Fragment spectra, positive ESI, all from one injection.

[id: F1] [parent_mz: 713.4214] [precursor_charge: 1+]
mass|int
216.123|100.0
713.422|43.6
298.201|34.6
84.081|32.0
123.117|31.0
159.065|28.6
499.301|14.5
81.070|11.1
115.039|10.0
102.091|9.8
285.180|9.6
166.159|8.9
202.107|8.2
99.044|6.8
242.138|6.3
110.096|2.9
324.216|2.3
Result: Best ion formula, uncertain: C36H61N2O12+. Retention 2.5 min.
Assigned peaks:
81.070 = C6H9+
84.081 = C5H10N+
99.044 = C5H7O2+
102.091 = C5H12NO+
115.039 = C5H7O3+
123.117 = C9H15+
159.065 = C7H11O4+
166.159 = C11H20N+
202.107 = C9H16NO4+
216.123 = C10H18NO4+
242.138 = C12H20NO4+
285.180 = C14H25N2O4+
298.201 = C16H28NO4+
499.301 = C25H43N2O8+
713.422 = precursor

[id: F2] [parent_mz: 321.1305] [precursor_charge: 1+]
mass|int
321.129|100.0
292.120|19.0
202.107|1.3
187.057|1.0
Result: Ion formula C15H22NaO6+; adduct and structure open. Another ion of the same compound would help confirm this. Retention 2.5 min.

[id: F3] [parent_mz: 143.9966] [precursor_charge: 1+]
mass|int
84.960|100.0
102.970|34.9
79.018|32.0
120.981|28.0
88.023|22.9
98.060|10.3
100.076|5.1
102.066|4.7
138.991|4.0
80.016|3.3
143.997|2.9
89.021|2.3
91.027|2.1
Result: Likely calcium adduct ion: CaC3H6NO3+. Retention 2.5 min.

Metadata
Organism: Homo sapiens
Acquired on: Q Exactive
Material: tooth powder
Clinical group: no disease reported
Extract: methanol-water (1:1)
Method: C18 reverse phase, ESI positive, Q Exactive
Data set: phase2 1000 teeth
